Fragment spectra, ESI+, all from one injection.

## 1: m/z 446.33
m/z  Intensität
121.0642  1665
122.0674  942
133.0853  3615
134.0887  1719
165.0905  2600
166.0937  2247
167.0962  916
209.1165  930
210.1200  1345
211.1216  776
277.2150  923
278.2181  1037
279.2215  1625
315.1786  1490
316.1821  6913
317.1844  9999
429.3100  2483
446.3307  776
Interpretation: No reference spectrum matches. Formula: undetermined. Small ions: 133.0853 C6H13O3+, 121.0642 C8H9O+. Commonly read as 133.0853 (polyethylene glycol unit), though other structures fit. Elutes at 14.3 min.

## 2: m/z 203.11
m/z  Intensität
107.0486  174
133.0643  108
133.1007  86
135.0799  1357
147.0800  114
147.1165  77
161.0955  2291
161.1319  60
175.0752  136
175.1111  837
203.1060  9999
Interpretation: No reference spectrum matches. Formula: undetermined. Elutes at 9.9 min.

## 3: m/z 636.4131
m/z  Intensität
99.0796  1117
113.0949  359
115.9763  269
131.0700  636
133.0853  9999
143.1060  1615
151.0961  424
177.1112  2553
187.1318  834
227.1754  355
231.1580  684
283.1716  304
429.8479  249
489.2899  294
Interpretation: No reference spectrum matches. Formula: undetermined. Small ions: 143.1060 C8H15O2+, 133.0853 C6H13O3+, 131.0700 C6H11O3+. Commonly read as 133.0853 (polyethylene glycol unit), though other structures fit. Elutes at 4.7 min.

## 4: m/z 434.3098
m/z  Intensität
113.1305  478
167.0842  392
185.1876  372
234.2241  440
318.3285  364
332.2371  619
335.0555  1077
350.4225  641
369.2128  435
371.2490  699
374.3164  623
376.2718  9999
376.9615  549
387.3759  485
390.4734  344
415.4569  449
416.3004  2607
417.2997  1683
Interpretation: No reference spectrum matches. Formula: undetermined. Elutes at 8.4 min.

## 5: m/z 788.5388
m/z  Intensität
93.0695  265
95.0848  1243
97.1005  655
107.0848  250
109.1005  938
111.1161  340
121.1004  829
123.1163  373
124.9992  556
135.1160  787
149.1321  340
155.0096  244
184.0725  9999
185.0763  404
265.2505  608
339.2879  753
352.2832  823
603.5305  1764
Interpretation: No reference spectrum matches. Formula: undetermined. Small ions: 135.1160 C10H15+, 121.1004 C9H13+, 109.1005 C8H13+, 97.1005 C7H13+, 95.0848 C7H11+. Elutes at 46.2 min.

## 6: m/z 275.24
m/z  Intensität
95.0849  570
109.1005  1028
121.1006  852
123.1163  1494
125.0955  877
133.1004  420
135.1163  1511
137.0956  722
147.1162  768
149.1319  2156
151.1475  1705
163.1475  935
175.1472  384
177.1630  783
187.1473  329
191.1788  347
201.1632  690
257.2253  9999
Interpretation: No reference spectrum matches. Formula: undetermined. Elutes at 30.8 min.

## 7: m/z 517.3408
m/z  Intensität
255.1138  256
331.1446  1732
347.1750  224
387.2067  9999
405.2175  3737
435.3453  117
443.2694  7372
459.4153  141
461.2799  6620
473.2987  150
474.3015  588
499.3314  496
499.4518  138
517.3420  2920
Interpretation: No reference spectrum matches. Formula: undetermined. Elutes at 33.5 min.

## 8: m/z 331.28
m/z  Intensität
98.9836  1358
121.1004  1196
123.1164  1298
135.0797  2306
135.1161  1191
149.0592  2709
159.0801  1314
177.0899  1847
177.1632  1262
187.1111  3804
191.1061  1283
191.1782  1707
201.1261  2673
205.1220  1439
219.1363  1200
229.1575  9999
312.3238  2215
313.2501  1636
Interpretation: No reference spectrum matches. Formula: undetermined. Small ions: 123.1164 C9H15+, 121.1004 C9H13+. Elutes at 25.5 min.

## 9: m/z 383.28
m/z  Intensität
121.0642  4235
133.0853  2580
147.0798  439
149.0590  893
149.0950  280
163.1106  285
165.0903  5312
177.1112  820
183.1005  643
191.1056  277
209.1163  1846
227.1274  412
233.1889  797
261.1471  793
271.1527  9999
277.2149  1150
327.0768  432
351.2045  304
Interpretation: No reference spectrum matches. Formula: undetermined. Small ions: 133.0853 C6H13O3+, 121.0642 C8H9O+. Commonly read as 133.0853 (polyethylene glycol unit), though other structures fit. Elutes at 12.9 min.

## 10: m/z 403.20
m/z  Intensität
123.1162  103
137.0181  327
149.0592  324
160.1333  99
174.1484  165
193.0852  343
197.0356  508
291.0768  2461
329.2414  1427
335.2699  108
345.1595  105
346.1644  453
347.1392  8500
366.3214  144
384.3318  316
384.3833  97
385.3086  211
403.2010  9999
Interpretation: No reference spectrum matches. Formula: undetermined. Elutes at 30.1 min.

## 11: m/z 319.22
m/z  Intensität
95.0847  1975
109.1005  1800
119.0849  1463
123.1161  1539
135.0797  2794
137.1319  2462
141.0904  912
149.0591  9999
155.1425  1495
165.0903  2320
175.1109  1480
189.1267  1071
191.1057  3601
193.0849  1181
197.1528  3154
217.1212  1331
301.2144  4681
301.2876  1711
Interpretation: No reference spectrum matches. Formula: undetermined. Small ions: 137.1319 C10H17+, 123.1161 C9H15+, 119.0849 C9H11+, 109.1005 C8H13+, 95.0847 C7H11+. Elutes at 16.2 min.

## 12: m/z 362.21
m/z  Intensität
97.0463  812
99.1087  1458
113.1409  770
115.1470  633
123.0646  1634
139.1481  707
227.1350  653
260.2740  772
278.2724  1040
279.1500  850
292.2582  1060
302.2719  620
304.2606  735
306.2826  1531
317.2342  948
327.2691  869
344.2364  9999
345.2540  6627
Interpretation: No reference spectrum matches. Formula: undetermined. Small ions: 139.1481 C10H19+, 123.0646 C4H11O4+, 115.1470 C8H19+. Elutes at 6.5 min.

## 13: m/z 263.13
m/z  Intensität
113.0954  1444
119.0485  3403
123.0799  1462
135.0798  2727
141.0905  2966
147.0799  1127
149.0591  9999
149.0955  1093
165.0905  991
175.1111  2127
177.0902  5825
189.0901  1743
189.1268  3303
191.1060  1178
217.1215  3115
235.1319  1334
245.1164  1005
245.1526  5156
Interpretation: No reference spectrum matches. Formula: undetermined. Small ions: 141.0905 C8H13O2+, 113.0954 C7H13O+. Elutes at 7.6 min.

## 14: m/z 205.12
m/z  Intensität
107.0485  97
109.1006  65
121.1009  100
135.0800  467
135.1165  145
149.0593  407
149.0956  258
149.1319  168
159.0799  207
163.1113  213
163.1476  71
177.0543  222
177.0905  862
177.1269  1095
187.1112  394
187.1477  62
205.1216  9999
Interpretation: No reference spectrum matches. Formula: undetermined. Small ions: 163.1113 C11H15O+, 149.1319 C11H17+, 149.0956 C10H13O+, 135.1165 C10H15+, 135.0800 C9H11O+, 121.1009 C9H13+, 109.1006 C8H13+, 107.0485 C7H7O+. Elutes at 7.8 min.

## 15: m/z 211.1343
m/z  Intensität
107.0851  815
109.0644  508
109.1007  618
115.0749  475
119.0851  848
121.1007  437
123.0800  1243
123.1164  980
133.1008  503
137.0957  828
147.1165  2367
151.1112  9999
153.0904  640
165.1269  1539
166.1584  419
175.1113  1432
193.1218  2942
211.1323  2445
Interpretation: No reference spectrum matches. Formula: undetermined. Small ions: 165.1269 C11H17O+, 151.1112 C10H15O+, 147.1165 C11H15+, 137.0957 C9H13O+, 133.1008 C10H13+, 123.1164 C9H15+, 123.0800 C8H11O+, 119.0851 C9H11+, 109.1007 C8H13+, 109.0644 C7H9O+, 107.0851 C8H11+. Elutes at 3.4 min.

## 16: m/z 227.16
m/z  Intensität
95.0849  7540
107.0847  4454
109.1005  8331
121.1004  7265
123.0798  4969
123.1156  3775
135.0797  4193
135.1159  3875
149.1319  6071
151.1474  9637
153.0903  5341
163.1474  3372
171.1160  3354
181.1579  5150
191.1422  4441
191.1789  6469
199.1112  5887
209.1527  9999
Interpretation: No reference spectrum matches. Formula: undetermined. Elutes at 6.7 min.

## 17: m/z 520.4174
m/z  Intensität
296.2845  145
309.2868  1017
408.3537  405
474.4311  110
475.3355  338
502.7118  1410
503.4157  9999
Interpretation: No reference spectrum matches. Formula: undetermined. Elutes at 26.9 min.

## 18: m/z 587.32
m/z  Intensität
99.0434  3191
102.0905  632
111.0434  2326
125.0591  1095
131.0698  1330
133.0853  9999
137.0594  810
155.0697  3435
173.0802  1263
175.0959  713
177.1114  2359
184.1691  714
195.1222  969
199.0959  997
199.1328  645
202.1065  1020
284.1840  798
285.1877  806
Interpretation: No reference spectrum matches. Formula: undetermined. Small ions: 173.0802 C8H13O4+, 155.0697 C8H11O3+, 137.0594 C8H9O2+, 133.0853 C6H13O3+, 131.0698 C6H11O3+, 125.0591 C7H9O2+, 111.0434 C6H7O2+, 99.0434 C5H7O2+. Commonly read as 133.0853 (polyethylene glycol unit), though other structures fit. Elutes at 3.2 min.

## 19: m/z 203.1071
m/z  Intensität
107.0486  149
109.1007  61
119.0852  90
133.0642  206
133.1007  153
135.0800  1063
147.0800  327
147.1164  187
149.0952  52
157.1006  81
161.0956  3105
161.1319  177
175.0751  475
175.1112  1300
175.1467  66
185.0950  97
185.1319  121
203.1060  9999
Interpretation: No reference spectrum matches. Formula: undetermined. Small ions: 147.1164 C11H15+, 135.0800 C9H11O+. Elutes at 7.8 min.

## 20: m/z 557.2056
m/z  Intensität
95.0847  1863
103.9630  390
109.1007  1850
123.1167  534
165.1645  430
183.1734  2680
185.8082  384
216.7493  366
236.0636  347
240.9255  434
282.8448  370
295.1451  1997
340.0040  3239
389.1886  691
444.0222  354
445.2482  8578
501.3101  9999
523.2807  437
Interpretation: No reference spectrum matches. Formula: undetermined. Small ions: 123.1167 C9H15+, 109.1007 C8H13+, 95.0847 C7H11+. Elutes at 32.9 min.

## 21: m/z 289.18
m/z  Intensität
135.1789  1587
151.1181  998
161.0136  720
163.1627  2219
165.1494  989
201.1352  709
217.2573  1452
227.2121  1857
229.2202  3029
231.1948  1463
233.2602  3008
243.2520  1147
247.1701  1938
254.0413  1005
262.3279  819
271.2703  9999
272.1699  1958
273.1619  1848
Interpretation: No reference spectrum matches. Formula: undetermined. Elutes at 46.4 min.

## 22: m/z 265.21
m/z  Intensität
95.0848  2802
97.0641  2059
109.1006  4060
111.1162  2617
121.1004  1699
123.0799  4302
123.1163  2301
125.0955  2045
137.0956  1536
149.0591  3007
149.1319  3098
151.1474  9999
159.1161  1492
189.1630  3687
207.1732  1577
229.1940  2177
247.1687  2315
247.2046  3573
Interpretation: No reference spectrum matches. Formula: undetermined. Elutes at 8.7 min.

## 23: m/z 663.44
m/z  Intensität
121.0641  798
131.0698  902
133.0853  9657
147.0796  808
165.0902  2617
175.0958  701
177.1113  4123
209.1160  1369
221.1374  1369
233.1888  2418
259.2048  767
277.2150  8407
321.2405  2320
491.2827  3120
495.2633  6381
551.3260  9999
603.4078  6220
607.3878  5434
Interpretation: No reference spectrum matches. Formula: undetermined. Small ions: 133.0853 C6H13O3+, 131.0698 C6H11O3+, 121.0641 C8H9O+. Commonly read as 133.0853 (polyethylene glycol unit), though other structures fit. Elutes at 8.0 min.

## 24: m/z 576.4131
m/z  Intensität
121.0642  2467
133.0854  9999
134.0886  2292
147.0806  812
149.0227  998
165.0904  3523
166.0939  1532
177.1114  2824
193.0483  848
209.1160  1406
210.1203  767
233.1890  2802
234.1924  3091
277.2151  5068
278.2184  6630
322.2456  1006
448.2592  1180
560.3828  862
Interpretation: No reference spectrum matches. Formula: undetermined. Small ions: 133.0854 C6H13O3+, 121.0642 C8H9O+. Commonly read as 133.0854 (polyethylene glycol unit), though other structures fit. Elutes at 8.9 min.

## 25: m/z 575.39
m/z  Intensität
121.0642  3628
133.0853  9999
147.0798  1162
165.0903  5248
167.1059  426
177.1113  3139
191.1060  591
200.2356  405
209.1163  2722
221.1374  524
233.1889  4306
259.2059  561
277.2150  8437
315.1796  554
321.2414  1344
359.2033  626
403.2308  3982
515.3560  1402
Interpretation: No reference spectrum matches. Formula: undetermined. Small ions: 133.0853 C6H13O3+, 121.0642 C8H9O+. Commonly read as 133.0853 (polyethylene glycol unit), though other structures fit. Elutes at 8.7 min.

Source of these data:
Organism or sample type: Homo sapiens
Instrument: LTQ Orbitrap Velos
Study design: Primary human microvascular endothelial cells were infected with icMERS-CoV or mock-treated, and lipids were profiled over a 0 to 48 h time course. The design compares infected cells with time-matched mock controls to capture the host lipidome response.
Time: 0 h
Extract: MPLEx chloroform phase (lipids)
Treatment: mock infection
Method: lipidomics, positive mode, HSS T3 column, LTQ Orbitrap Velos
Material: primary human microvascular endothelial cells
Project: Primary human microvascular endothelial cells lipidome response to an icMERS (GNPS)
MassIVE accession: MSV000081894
